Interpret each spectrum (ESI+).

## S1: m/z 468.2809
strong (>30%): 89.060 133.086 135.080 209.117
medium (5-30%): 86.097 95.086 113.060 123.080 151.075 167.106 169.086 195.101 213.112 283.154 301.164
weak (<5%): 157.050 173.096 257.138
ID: C21H42NO10+; most likely C21H38O10 as [M+NH4]+. No structure assigned. This scan alone may not settle the call. Confidence 0.86. Eluted at 3.1 min.
Fragment ions: 257.138 C13H21O5+; 213.112 C11H17O4+; 209.117 C12H17O3+; 195.101 C11H15O3+; 173.096 C12H13O+; 169.086 C9H13O3+; 167.106 C10H15O2+; 157.050 C7H9O4+; 151.075 C9H11O2+; 135.080 C9H11O+; 133.086 C6H13O3+; 123.080 C8H11O+; 113.060 C6H9O2+; 95.086 C7H11+; 89.060 C4H9O2+

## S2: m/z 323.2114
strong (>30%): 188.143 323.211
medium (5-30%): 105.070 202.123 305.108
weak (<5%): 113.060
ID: [M+H]+ of C21H26N2O, probably CC(=O)N(c1ccccc1)C1CCN(CCc2ccccc2)CC1. Confidence 0.75. Eluted at 2.7 min.
Fragment ions: 323.211 precursor; 202.123 C13H16NO+; 188.143 C13H18N+ (piece *C1CCN(CCc2ccccc2)CC1); 105.070 C8H9+ (piece *CCc1ccccc1)
Candidates for C21H26N2O [M+H]+, with the chance of each: CC(=O)N(c1ccccc1)C1CCN(CCc2ccccc2)CC1, p=75%; something else, p=25%

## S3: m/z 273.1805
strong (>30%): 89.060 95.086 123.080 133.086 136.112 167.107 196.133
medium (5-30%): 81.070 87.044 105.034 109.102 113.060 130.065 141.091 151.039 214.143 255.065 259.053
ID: C13H25N2O4+; most likely C13H24N2O4 as [M+H]+. No structure assigned. Confidence 0.71. Eluted at 3.6 min.
Fragment ions: 214.143 C11H20NO3+; 196.133 C11H18NO2+; 167.107 C10H15O2+; 141.091 C8H13O2+; 136.112 C9H14N+; 133.086 C6H13O3+; 130.065 C9H8N+; 123.080 C8H11O+; 113.060 C6H9O2+; 109.102 C8H13+; 105.034 C7H5O+; 95.086 C7H11+; 89.060 C4H9O2+; 87.044 C4H7O2+; 81.070 C6H9+

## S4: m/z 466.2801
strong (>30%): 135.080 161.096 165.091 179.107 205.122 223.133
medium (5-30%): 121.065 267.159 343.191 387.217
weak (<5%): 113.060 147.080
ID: Tentatively CC(C)(c1ccc(OCCOCCO)cc1)c1ccc(OCCOCCO)c(CCO)c1 or a related isomer (C25H36O7, [M+NH4]+). Confidence 0.51. Eluted at 3.5 min.
Fragment ions: 387.217 C23H31O5+; 267.159 C15H23O4+; 223.133 C13H19O3+; 205.122 C13H17O2+; 179.107 C11H15O2+; 165.091 C10H13O2+; 161.096 C11H13O+; 147.080 C10H11O+; 135.080 C9H11O+; 121.065 C8H9O+; 113.060 C6H9O2+

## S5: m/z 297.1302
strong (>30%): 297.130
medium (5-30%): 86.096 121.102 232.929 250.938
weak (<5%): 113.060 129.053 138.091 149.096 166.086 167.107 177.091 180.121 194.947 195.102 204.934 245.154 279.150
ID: By mass alone: 121.102 C9H13+, 113.060 C6H9O2+, 86.096 C5H12N+. Commonly read as 86.096 (leucine or isoleucine immonium), though other structures fit. Eluted at 2.7 min.

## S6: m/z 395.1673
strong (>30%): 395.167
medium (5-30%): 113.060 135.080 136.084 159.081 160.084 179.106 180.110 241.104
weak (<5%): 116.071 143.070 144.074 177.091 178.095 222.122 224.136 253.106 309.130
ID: C18H28NaO8+; most likely C18H28O8 as [M+Na]+. No structure assigned. Another ion of the same compound would help confirm this. Confidence 0.72. Eluted at 3.7 min.
Fragment ions: 395.167 precursor; 309.130 C14H22NaO6+; 241.104 C10H18NaO5+; 179.106 C11H15O2+; 177.091 C11H13O2+; 159.081 C11H11O+; 143.070 C7H11O3+; 135.080 C9H11O+; 113.060 C6H9O2+

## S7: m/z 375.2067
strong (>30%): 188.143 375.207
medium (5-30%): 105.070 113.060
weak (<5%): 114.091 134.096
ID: [M+H]+ of C24H26N2O2, probably O=C(c1ccco1)N(c1ccccc1)C1CCN(CCc2ccccc2)CC1. Confidence 0.83. Eluted at 3.0 min.
Fragment ions: 375.207 precursor; 188.143 C13H18N+ (piece *C1CCN(CCc2ccccc2)CC1); 134.096 C9H12N+; 114.091 C6H12NO+; 113.060 C6H9O2+; 105.070 C8H9+ (piece *CCc1ccccc1)
Candidates for C24H26N2O2 [M+H]+, with the chance of each: O=C(c1ccco1)N(c1ccccc1)C1CCN(CCc2ccccc2)CC1, p=83%; something else, p=17%

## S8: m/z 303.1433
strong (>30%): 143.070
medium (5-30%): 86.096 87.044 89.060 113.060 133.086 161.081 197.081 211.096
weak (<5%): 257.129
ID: By mass alone: 143.070 C7H11O3+, 89.060 C4H9O2+, 87.044 C4H7O2+, 86.096 C5H12N+. Commonly read as 89.060 (polyethylene glycol unit), though other structures fit. Eluted at 2.4 min.

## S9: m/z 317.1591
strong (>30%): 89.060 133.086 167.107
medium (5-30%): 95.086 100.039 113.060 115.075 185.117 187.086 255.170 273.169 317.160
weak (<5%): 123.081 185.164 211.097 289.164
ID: Ion formula probably C15H25O7+. Confidence 0.79. Eluted at 2.8 min.
Fragment ions: 317.160 precursor; 289.164 C14H25O6+; 273.169 C14H25O5+; 211.097 C11H15O4+; 185.117 C10H17O3+; 167.107 C10H15O2+; 133.086 C6H13O3+; 123.081 C8H11O+; 115.075 C6H11O2+; 113.060 C6H9O2+; 95.086 C7H11+; 89.060 C4H9O2+

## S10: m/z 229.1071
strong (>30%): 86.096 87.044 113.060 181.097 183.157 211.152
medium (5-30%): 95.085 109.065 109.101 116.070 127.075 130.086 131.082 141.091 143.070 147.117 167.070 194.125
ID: By mass alone: 143.070 C7H11O3+, 127.075 C7H11O2+, 113.060 C6H9O2+, 109.101 C8H13+, 95.085 C7H11+, 87.044 C4H7O2+, 86.096 C5H12N+. Commonly read as 86.096 (leucine or isoleucine immonium), though other structures fit. Eluted at 2.5 min.

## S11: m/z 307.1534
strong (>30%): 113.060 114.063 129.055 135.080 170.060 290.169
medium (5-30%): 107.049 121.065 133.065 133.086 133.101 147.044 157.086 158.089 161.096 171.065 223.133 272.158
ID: Mass differences fit C6H10O4 to 161.096. By mass alone: 135.080 C9H11O+, 133.101 C10H13+, 113.060 C6H9O2+. Eluted at 3.3 min.

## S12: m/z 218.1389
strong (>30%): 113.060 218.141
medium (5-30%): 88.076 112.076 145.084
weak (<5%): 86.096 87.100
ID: Ion formula probably C10H20NO4+. Confidence 0.68. Eluted at 1.6 min.
Fragment ions: 218.141 precursor; 113.060 C6H9O2+; 112.076 C6H10NO+; 88.076 C4H10NO+; 86.096 C5H12N+

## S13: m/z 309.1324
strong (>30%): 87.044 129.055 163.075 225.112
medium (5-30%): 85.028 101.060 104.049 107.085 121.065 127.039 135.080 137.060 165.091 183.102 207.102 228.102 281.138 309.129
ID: Mass differences fit C6H10O4 to 163.075. Tentative formulas, best first: C16H21O6+ 0.74. Top candidate: [M+H]+ of C16H20O6. Under C16H21O6+: assigned ions: 281.138 C15H21O5+, 225.112 C12H17O4+, 207.102 C12H15O3+, 183.102 C10H15O3+, 165.091 C10H13O2+, 163.075 C10H11O2+, 137.060 C8H9O2+, 135.080 C9H11O+, 129.055 C6H9O3+, 127.039 C6H7O3+, 121.065 C8H9O+, 107.085 C8H11+, 101.060 C5H9O2+, 87.044 C4H7O2+, 85.028 C4H5O2+. Eluted at 3.4 min.

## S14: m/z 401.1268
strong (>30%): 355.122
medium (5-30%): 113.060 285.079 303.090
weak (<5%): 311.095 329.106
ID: Mass differences fit CH2O2 to 355.122. Tentative formulas, best first: C18H25O8S+ 0.80; C19H21N4O4S+ 0.10. Top candidate: [M+H]+ of C18H24O8S. Under C18H25O8S+: peaks explained: 355.122 C17H23O6S+, 329.106 C15H21O6S+, 311.095 C15H19O5S+, 303.090 C13H19O6S+, 285.079 C13H17O5S+, 113.060 C6H9O2+. Eluted at 3.7 min.

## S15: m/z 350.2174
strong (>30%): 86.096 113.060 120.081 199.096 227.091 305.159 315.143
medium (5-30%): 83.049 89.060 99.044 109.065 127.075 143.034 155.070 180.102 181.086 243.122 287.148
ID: Ion formula probably C16H32NO7+. This scan alone may not settle the call. Confidence 0.76. Eluted at 2.5 min.
Fragment ions: 305.159 C14H25O7+; 287.148 C14H23O6+; 181.086 C10H13O3+; 180.102 C10H14NO2+; 155.070 C8H11O3+; 143.034 C6H7O4+; 127.075 C7H11O2+; 113.060 C6H9O2+; 109.065 C7H9O+; 99.044 C5H7O2+; 89.060 C4H9O2+; 83.049 C5H7O+

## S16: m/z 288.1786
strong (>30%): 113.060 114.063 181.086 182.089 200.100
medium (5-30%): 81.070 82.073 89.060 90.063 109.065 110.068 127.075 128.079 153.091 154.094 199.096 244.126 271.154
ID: Ion formula probably C14H26NO5+. This scan alone may not settle the call. Eluted at 3.3 min.

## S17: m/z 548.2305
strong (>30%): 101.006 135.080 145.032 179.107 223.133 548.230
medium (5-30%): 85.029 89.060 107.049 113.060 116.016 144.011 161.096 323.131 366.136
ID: Tentative formulas, best first: C28H38NO8S+ 0.60. Under C28H38NO8S+: fragment formulas: 366.136 C18H24NO5S+, 323.131 C17H23O4S+, 223.133 C13H19O3+, 179.107 C11H15O2+, 161.096 C11H13O+, 145.032 C6H9O2S+, 135.080 C9H11O+, 113.060 C6H9O2+, 107.049 C7H7O+, 101.006 C4H5OS+, 85.029 C4H5O2+. Eluted at 3.6 min.

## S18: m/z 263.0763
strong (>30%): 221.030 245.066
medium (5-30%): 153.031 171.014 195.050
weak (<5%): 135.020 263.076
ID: Mass differences fit H2O to 245.066, C3H6 to 221.030. Tentative formulas, best first: C10H15O8+ 0.84; C11H11N4O4+ 0.15. Top candidate: [M+H]+ of C10H14O8. Under C10H15O8+: fragments: 245.066 C10H13O7+, 221.030 C7H9O8+, 195.050 C6H11O7+, 171.014 C3H7O8+. Eluted at 2.8 min.

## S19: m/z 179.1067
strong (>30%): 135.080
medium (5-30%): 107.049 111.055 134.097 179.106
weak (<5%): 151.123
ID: Ion formula probably C11H15O2+. Another ion of the same compound would help confirm this. Confidence 0.85. Eluted at 2.2 min.
Fragment ions: 179.106 precursor; 135.080 C9H11O+; 107.049 C7H7O+

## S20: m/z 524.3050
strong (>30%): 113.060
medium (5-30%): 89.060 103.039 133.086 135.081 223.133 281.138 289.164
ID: Tentative formulas, best first: C24H46NO11+ 0.82. Top candidate: [M+NH4]+ of C24H42O11. Under C24H46NO11+: peaks explained: 289.164 C14H25O6+, 281.138 C15H21O5+, 223.133 C13H19O3+, 135.081 C9H11O+, 133.086 C6H13O3+, 113.060 C6H9O2+, 103.039 C4H7O3+, 89.060 C4H9O2+. Eluted at 3.9 min.

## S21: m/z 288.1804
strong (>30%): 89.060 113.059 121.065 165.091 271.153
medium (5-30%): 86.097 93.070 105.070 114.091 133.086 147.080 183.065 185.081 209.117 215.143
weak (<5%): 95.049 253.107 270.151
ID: [M+NH4]+ of C14H22O5, probably 2-[2-[2-(2-phenoxyethoxy)ethoxy]ethoxy]ethanol, OCCOCCOCCOCCOc1ccccc1. Confidence 0.73. Eluted at 2.9 min.
Fragment ions: 271.153 C14H23O5+; 209.117 C12H17O3+ (piece *CCOCCOCCOc1ccccc1); 185.081 C9H13O4+; 147.080 C10H11O+; 133.086 C6H13O3+ (piece *CCOCCOCCO); 121.065 C8H9O+ (piece *CCOc1ccccc1); 113.059 C6H9O2+; 105.070 C8H9+; 95.049 C6H7O+ (piece *Oc1ccccc1); 93.070 C7H9+; 89.060 C4H9O2+ (piece *CCOCCO)
Candidates for C14H22O5 [M+NH4]+, with the chance of each: 2-[2-[2-(2-phenoxyethoxy)ethoxy]ethoxy]ethanol, OCCOCCOCCOCCOc1ccccc1, p=73%; something else, p=27%

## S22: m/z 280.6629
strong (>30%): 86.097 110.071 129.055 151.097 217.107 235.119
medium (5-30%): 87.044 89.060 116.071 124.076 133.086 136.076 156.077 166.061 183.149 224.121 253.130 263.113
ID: No confident match or formula. Eluted at 1.4 min.

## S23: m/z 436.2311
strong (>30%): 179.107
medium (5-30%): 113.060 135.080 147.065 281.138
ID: Tentative formulas, best first: C23H34NO7+ 0.45. Eluted at 3.7 min.

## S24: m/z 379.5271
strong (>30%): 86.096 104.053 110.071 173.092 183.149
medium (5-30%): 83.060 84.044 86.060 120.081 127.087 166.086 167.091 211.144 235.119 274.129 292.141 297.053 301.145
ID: By mass alone: 127.087 C6H11N2O+, 120.081 C8H10N+, 86.096 C5H12N+, 86.060 C4H8NO+, 84.044 C4H6NO+, 83.060 C4H7N2+. Commonly read as 86.096 (leucine or isoleucine immonium), though other structures fit. Eluted at 1.9 min.

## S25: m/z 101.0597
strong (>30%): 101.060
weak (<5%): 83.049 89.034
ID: Ion formula probably C5H9O2+. May be an in-source fragment. Confidence 0.90. Eluted at 3.6 min.
Fragment ions: 101.060 precursor; 83.049 C5H7O+

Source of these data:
Organism or sample type: Homo sapiens
MS platform: Q Exactive
Preparation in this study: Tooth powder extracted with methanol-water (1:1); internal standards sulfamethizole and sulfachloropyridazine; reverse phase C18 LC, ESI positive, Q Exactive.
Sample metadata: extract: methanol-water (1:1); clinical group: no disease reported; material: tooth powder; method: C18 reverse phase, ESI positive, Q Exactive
Study: phase2 1000 teeth
Repository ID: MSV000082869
